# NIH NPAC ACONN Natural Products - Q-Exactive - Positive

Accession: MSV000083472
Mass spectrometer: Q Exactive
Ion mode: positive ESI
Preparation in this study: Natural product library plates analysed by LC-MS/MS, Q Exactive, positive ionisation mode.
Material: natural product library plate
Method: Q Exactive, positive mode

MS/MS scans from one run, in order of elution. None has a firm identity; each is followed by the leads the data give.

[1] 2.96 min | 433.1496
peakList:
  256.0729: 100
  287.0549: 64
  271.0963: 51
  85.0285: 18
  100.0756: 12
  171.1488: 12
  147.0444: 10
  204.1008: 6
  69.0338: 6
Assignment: Tentatively Homonataloin B, COc1c(O)ccc2c1C(=O)c1c(O)cc(C)cc1C2C1OC(CO)C(O)C(O)C1O (C22H24O9, [M+H]+). Class: Anthracenes. Confidence 0.65.
Possible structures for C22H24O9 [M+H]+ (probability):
  Homonataloin B, COc1c(O)ccc2c1C(=O)c1c(O)cc(C)cc1C2C1OC(CO)C(O)C(O)C1O 65%
  other 35%
Peak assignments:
  69.0338: C4H5O+
  85.0285: C4H5O2+
  147.0444: C9H7O2+
  256.0729: C15H12O4+•
  271.0963: C16H15O4+
  287.0549: C15H11O6+

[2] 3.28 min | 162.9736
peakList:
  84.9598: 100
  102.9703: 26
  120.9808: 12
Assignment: Reads as inorganic or metal-containing ion. Confidence 0.80.

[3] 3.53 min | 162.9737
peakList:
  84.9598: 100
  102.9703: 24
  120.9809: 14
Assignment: Reads as inorganic or metal-containing ion. Confidence 0.80.

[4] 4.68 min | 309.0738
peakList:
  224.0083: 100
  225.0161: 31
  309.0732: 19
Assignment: Ion C16H14NaO5+, likely [M+Na]+ of C16H14O5; structure open. Class: Coumarins and derivatives. Confidence 0.81.
Possible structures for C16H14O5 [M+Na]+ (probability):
  Heraclenin, CC1(C)OC1COc1c2occc2cc2ccc(=O)oc12 46%
  HY-N3480, C=C(C)C(O)COc1c2occc2cc2ccc(=O)oc12 7%
  other 47%
Peak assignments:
  225.0161: C11H6NaO4+ (loss of C5H8O)
  309.0732: C16H14NaO5+ precursor

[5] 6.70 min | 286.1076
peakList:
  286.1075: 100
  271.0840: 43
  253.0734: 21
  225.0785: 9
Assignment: Ion C16H16NO4+, likely [M+H]+ of C16H15NO4; structure open. Class: Quinolines and derivatives. Confidence 1.00.
Possible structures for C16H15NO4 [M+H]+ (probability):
  Arborinine, COc1cc2c(c(O)c1OC)c(=O)c1ccccc1n2C 30%
  other 70%
Peak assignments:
  225.0785: C14H11NO2+•
  253.0734: C15H11NO3+•
  271.0840: C15H13NO4+•
  286.1075: C16H16NO4+ precursor

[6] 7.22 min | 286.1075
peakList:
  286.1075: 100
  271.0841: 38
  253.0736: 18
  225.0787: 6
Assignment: Ion C16H16NO4+, likely [M+H]+ of C16H15NO4; structure open. Class: Quinolines and derivatives. Confidence 1.00.
Possible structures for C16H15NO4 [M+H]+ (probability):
  Arborinine, COc1cc2c(c(O)c1OC)c(=O)c1ccccc1n2C 30%
  other 70%
Peak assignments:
  225.0787: C14H11NO2+•
  253.0736: C15H11NO3+•
  271.0841: C15H13NO4+•
  286.1075: C16H16NO4+ precursor

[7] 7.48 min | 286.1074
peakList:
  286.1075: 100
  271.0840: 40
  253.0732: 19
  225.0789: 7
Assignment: Ion C16H16NO4+, likely [M+H]+ of C16H15NO4; structure open. Class: Quinolines and derivatives. Confidence 1.00.
Possible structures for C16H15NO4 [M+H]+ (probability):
  Arborinine, COc1cc2c(c(O)c1OC)c(=O)c1ccccc1n2C 30%
  other 70%
Peak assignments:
  225.0789: C14H11NO2+•
  253.0732: C15H11NO3+•
  271.0840: C15H13NO4+•
  286.1075: C16H16NO4+ precursor

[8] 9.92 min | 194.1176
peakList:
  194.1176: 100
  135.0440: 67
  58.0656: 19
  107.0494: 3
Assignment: Tentatively (4-carboxyphenyl)methyl-trimethylazanium, C[N+](C)(C)Cc1ccc(C(=O)O)cc1 (C11H16NO2, [M]+). Confidence 0.58.
Possible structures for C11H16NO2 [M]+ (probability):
  (4-carboxyphenyl)methyl-trimethylazanium, C[N+](C)(C)Cc1ccc(C(=O)O)cc1 58%
  (3-carboxyphenyl)methyl-trimethylazanium, C[N+](C)(C)Cc1cccc(C(=O)O)c1 6%
  other 36%
Peak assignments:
  58.0656: C3H8N+
  107.0494: C7H7O+ (loss of C4H9NO)
  135.0440: C8H7O2+ (loss of C3H9N)
  194.1176: C11H16NO2+ precursor
